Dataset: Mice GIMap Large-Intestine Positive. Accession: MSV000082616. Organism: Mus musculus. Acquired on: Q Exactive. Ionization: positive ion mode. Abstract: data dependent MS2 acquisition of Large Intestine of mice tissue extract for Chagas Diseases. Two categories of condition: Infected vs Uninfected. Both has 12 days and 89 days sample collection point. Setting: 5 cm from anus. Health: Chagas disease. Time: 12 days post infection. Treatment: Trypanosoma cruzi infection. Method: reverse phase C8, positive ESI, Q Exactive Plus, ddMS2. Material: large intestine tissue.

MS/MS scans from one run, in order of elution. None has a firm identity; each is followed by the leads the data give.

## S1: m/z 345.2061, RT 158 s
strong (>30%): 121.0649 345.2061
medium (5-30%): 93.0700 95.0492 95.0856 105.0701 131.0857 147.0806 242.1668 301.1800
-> Main product ions: 301.1800 C19H25O3+, 131.0857 C10H11+, 121.0649 C8H9O+, 105.0701 C8H9+, 95.0492 C6H7O+, 93.0700 C7H9+. [M+H]+ of C21H28O4; a weak lead is 21-hydroxypregn-4-ene-3,11,20-trione, CC12CCC(=O)C=C1CCC1C2C(=O)CC2(C)C(C(=O)CO)CCC12 or something close to it. (p = 0.51).
Structure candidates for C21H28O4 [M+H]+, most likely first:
- 38% 21-hydroxypregn-4-ene-3,11,20-trione, CC12CCC(=O)C=C1CCC1C2C(=O)CC2(C)C(C(=O)CO)CCC12
- 11% CC12C(=CC(=O)CC1O)CCC1C2=CCC2(C)C(C(=O)CO)CCC12
- 10% Anecortave, CC12CCC(=O)C=C1CCC1C2=CCC2(C)C1CCC2(O)C(=O)CO
- 10% CC12CC3OC34C(CCC3=CC(=O)CCC34C)C1CCC2C(=O)CO
- 9% 18-Deoxyaldosterone, CC12CCC(=O)C=C1CCC1C2C2CC3(CO2)C(C(=O)CO)CCC13
- 22% none of these

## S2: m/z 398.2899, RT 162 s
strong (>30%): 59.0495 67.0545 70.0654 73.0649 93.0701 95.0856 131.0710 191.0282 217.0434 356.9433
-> Peaks explained: 131.0710 C6H11O3+, 95.0856 C7H11+, 93.0701 C7H9+, 73.0649 C4H9O+, 67.0545 C5H7+, 59.0495 C3H7O+. Tentative composition C22H40NO5+. (p = 0.69)

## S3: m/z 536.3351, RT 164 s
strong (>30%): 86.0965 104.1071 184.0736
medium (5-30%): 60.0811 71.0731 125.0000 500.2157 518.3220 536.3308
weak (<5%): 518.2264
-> Likely formula C26H50NO8P ([M+H]+, ion C26H51NO8P+). Likely class: Glycerophospholipids. (p = 0.96)
